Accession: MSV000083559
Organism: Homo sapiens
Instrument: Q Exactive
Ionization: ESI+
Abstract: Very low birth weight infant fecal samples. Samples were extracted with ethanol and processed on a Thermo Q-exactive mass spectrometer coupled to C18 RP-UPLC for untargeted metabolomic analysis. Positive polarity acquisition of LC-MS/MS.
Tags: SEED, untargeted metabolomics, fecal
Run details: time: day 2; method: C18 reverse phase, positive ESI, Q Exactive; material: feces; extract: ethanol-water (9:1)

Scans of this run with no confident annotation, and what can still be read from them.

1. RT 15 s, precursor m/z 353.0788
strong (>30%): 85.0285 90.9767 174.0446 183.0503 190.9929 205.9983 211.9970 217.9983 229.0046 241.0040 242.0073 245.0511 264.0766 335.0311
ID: Best ion formula, uncertain: C18H18KO5+. Another ion of the same compound would help confirm this. Some main peaks are unassigned, so the spectrum may be mixed.

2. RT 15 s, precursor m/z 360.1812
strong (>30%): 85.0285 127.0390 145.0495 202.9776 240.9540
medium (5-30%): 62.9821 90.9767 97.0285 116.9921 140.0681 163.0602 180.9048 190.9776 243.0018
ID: Ion formula C20H26NO5+; adduct and structure open. This scan alone may not settle the call. Some main peaks are unassigned, so the spectrum may be mixed.

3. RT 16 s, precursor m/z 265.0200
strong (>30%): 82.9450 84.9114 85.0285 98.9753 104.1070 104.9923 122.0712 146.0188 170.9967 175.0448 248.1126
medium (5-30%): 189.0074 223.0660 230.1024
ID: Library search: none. Formula: undetermined.

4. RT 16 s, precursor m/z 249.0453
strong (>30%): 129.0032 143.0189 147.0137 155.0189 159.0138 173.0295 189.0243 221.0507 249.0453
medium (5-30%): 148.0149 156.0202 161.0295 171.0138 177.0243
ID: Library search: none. Formula: undetermined. Mass differences fit CO to 221.0507, C2H4O2 to 189.0243.

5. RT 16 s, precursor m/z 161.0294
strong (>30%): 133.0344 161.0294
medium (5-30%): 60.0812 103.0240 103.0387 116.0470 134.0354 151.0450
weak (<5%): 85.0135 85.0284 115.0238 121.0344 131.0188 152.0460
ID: Probably not a sample metabolite as such: magnesium adduct ion, MgC4H9O5+.

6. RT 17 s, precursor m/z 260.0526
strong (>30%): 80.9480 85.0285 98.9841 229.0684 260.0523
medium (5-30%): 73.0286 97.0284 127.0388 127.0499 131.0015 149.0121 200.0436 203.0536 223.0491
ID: Ion formula C8H15KNO6+; adduct and structure open. Another ion of the same compound would help confirm this.

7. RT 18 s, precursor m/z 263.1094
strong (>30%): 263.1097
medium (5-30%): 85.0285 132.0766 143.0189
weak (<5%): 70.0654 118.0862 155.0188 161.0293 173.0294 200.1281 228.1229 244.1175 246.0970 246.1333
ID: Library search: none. Formula: undetermined. Low-mass fragments fit 118.0862 C5H12NO2+, 85.0285 C4H5O2+.

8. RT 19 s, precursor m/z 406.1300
strong (>30%): 406.1320 [C14H25NNaO11+ precursor]
medium (5-30%): 226.0688 [C8H13NNaO5+] 244.0791 [C8H15NNaO6+] 388.1218 [C14H23NNaO10+]
weak (<5%): 85.0284 [C4H5O2+] 97.0281 [C5H5O2+] 125.0207 [C4H6NaO3+] 185.0530 203.0525 [C6H12NaO6+] 225.0355 [C8H10NaO6+] 227.0708 305.0824 [C10H18NaO9+] 315.0063 333.0146
ID: [M+Na]+ of C14H25NO11; a weak lead is Gal.beta.1-4GlcNAc, CC(=O)NC1C(O)OC(CO)C(OC2OC(CO)C(O)C(O)C2O)C1O or something close to it. Likely class: Organooxygen compounds.
Chance of each structure for C14H25NO11 [M+Na]+: Gal.beta.1-4GlcNAc, CC(=O)NC1C(O)OC(CO)C(OC2OC(CO)C(O)C(O)C2O)C1O 0.64; Glycan Lacto-N-biose, CC(=O)NC1C(O)OC(CO)C(O)C1OC1OC(CO)C(O)C(O)C1O 0.04; beta-Galp-(1->6)-GlcNAcp, CC(=O)NC1C(O)OC(COC2OC(CO)C(O)C(O)C2O)C(O)C1O 0.04; not listed 0.28

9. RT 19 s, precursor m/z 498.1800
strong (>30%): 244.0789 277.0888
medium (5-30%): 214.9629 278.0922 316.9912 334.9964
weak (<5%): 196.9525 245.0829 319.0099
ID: Best ion formula, uncertain: C19H32NO14+. This scan alone may not settle the call. Some main peaks are unassigned, so the spectrum may be mixed.

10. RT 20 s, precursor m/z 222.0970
strong (>30%): 84.0445 [C4H6NO+] 126.0549 [C6H8NO2+] 138.0549 [C7H8NO2+] 144.0655 [C6H10NO3+]
medium (5-30%): 73.0287 [C3H5O2+] 98.0600 [C5H8NO+] 130.0498 [C5H8NO3+] 139.0583 149.0122 156.0361 158.0812 [C7H12NO3+] 168.0655 [C8H10NO3+] 186.0760 [C8H12NO4+] 204.0867 [C8H14NO5+]
ID: [M+H]+ of C8H15NO6; probably N-acetylglucosamine, CC(=O)NC1C(O)OC(CO)C(O)C1O or a near isomer. Likely class: Organooxygen compounds.

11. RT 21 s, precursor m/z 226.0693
strong (>30%): 85.0286 [C4H5O2+] 226.0693 [C10H12NO5+ precursor]
medium (5-30%): 69.0339 [C4H5O+] 73.0288 [C3H5O2+] 84.0445 [C4H6NO+] 96.0444 [C5H6NO+] 97.0285 [C5H5O2+] 99.0441 [C5H7O2+] 112.0506 127.0391 [C6H7O3+] 145.0495 [C6H9O4+] 167.0433 167.0703 [C9H11O3+] 177.0546
ID: Likely formula C10H11NO5 ([M+H]+, ion C10H12NO5+). This scan alone may not settle the call.

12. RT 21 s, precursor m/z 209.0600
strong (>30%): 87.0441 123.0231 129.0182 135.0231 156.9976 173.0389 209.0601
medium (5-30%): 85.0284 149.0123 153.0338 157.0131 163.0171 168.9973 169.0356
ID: Probably not a sample metabolite as such: calcium adduct ion, CaC8H13N2O2+.

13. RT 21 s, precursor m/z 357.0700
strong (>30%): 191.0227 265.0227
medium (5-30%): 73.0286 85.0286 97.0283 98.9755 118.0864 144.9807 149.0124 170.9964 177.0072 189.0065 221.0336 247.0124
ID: Reads as metal adduct ion.

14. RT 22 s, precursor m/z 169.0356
strong (>30%): 169.0356 [C5H5N4O3+ precursor]
medium (5-30%): 126.0298 [C4H4N3O2+] 126.0549 141.0406 [C4H5N4O2+] 152.0090
weak (<5%): 96.0443 98.0349 [C3H4N3O+] 124.0392 138.0548 141.0542 144.9975 149.0120 150.0549 152.0705
ID: [M+H]+ of C5H4N4O3; best candidate, uncertain: Uric acid, O=c1[nH]c(=O)c2[nH]c(O)nc2[nH]1.
Chance of each structure for C5H4N4O3 [M+H]+: Uric acid, O=c1[nH]c(=O)c2[nH]c(O)nc2[nH]1 0.52; 2,4-dihydro-1H-pyrazolo[4,3-d]pyrimidine-3,5,7-trione, O=c1[nH]c(=O)c2[nH][nH]c(=O)c2[nH]1 0.04; not listed 0.44

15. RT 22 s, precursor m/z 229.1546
strong (>30%): 229.1547 [C11H21N2O3+ precursor]
medium (5-30%): 70.0654 [C4H8N+ pyrrolinium (proline/pyrrolidine immonium)] 142.0862 [C7H12NO2+]
weak (<5%): 58.0656 [C3H8N+] 60.0812 [C3H10N+ protonated trimethylamine] 86.0601 [C4H8NO+] 98.0601 [C5H8NO+] 100.0758 [C5H10NO+] 114.0549 [C5H8NO2+] 124.0757 [C7H10NO+] 143.0901 170.0811 [C8H12NO3+] 194.0809 209.0602
ID: [M]+ of C11H21N2O3, probably Tmap, CC(C(=O)N1CCCC1C(=O)[O-])[N+](C)(C)C.
Chance of each structure for C11H20N2O3 [M]+: Tmap, CC(C(=O)N1CCCC1C(=O)[O-])[N+](C)(C)C 0.78; not listed 0.22

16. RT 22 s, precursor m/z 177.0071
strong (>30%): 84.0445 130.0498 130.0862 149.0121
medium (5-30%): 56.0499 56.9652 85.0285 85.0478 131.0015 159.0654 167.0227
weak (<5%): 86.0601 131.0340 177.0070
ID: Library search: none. Formula: undetermined. Mass differences fit CO to 149.0121, CH2O2 to 131.0015. Low-mass fragments fit 85.0285 C4H5O2+, 84.0445 C4H6NO+, 56.0499 C3H6N+.

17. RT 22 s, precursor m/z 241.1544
strong (>30%): 241.1545 [C12H21N2O3+ precursor]
medium (5-30%): 57.0340 [C3H5O+] 75.0443 [C3H7O2+] 85.0285 [C4H5O2+] 112.0393 [C5H6NO2+] 115.0366 150.0530 196.0967 [C10H14NO3+]
weak (<5%): 87.0441 [C4H7O2+] 89.0597 114.0662 131.0702 [C6H11O3+] 149.0808 195.1229
ID: Best ion formula, uncertain: C12H21N2O3+. This scan alone may not settle the call.

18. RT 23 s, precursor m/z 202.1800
strong (>30%): 100.0757 [C5H10NO+] 102.0913 [C5H12NO+] 202.1800 [C11H24NO2+ precursor]
medium (5-30%): 62.0605 [C2H8NO+] 70.0654 [C4H8N+] 71.0495 [C4H7O+] 71.0607 84.0445 [C4H6NO+] 88.0757 [C4H10NO+] 90.0550 [C3H8NO2+] 126.0912
weak (<5%): 114.0550 125.1073 185.1284
ID: [M+H]+ of C11H23NO2; a weak lead is 4-Hydroxy-1-(2-hydroxyethyl)-2,2,6,6-tetramethylpiperidine, CC1(C)CC(O)CC(C)(C)N1CCO or something close to it.
Chance of each structure for C11H23NO2 [M+H]+: 4-Hydroxy-1-(2-hydroxyethyl)-2,2,6,6-tetramethylpiperidine, CC1(C)CC(O)CC(C)(C)N1CCO 0.27; not listed 0.73

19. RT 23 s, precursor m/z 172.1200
strong (>30%): 70.0655 [C4H8N+] 112.0869 [C5H10N3+]
medium (5-30%): 55.9349 86.0965 89.0710 [C3H9N2O+] 105.9349 123.9454 128.9507 146.9613 172.1195 [C6H14N5O+ precursor]
weak (<5%): 88.9684 126.0550 127.0391 155.0340
ID: Likely formula C6H13N5O ([M+H]+, ion C6H14N5O+).

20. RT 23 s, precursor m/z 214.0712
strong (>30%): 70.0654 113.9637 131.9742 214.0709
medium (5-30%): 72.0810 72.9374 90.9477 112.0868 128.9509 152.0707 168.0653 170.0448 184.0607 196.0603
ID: Best ion formula, uncertain: C9H12NO5+. This scan alone may not settle the call.

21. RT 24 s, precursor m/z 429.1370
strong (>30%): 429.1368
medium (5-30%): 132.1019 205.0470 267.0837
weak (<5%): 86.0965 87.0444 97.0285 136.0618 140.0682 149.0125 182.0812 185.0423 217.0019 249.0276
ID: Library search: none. Formula: undetermined. Mass differences fit C6H10O5 to 267.0837. Low-mass fragments fit 87.0444 C4H7O2+, 86.0965 C5H12N+.

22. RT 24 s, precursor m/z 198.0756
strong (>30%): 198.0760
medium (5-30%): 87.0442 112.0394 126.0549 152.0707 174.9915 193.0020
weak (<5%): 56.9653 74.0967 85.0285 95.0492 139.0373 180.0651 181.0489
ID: Probably not a sample metabolite as such: calcium adduct ion, CaC3H16N3O4+.

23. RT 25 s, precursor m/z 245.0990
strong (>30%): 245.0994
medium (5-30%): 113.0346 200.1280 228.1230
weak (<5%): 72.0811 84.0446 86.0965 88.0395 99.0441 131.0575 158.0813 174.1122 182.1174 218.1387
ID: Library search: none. Formula: undetermined. Low-mass fragments fit 113.0346 C4H5N2O2+, 86.0965 C5H12N+.

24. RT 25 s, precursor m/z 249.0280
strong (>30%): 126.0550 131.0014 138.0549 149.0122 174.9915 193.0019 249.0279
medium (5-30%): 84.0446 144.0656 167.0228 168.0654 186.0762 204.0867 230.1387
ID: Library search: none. Formula: undetermined. Low-mass fragments fit 144.0656 C6H10NO3+, 84.0446 C4H6NO+.

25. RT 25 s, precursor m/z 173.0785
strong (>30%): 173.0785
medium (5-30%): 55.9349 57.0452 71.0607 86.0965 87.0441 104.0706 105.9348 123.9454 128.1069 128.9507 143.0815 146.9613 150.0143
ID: The ion at 87.0441 would be the monomer if this is a proton-bound dimer. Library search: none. Formula: undetermined. Low-mass fragments fit 143.0815 C6H11N2O2+, 104.0706 C4H10NO2+, 71.0607 C3H7N2+, 57.0452 C2H5N2+.

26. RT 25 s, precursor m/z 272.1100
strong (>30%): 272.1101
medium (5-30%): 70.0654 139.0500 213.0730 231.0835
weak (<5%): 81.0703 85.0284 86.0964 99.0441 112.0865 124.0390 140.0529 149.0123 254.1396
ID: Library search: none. Formula: undetermined. Low-mass fragments fit 139.0500 C6H7N2O2+, 112.0865 C5H10N3+, 86.0964 C5H12N+, 85.0284 C4H5O2+, 81.0703 C6H9+, 70.0654 C4H8N+.

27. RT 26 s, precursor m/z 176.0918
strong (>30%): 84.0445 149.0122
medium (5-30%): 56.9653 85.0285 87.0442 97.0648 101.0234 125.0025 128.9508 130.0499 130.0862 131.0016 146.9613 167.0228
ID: Ion formula C7H14NO4+; adduct and structure open. Some main peaks are unassigned, so the spectrum may be mixed.

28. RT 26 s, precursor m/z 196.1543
strong (>30%): 89.0598 [C4H9O2+] 149.0122
medium (5-30%): 73.0287 [C3H5O2+] 87.0441 [C4H7O2+] 109.0648 110.0601 131.0015 133.0858 [C6H13O3+] 137.0597 144.9974 151.0392 167.0228 172.9924 177.0071
ID: [M+NH4]+ of C8H18O4; best candidate, uncertain: 2-[2-(2-Ethoxyethoxy)ethoxy]ethanol, CCOCCOCCOCCO.
Chance of each structure for C8H18O4 [M+NH4]+: 2-[2-(2-Ethoxyethoxy)ethoxy]ethanol, CCOCCOCCOCCO 0.52; not listed 0.48

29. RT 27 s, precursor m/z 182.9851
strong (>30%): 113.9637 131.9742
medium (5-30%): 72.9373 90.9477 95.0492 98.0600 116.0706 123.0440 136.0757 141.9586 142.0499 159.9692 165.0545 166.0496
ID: Probably not a sample metabolite as such: iron adduct ion, FeC5H7N2O2+. This scan alone may not settle the call.
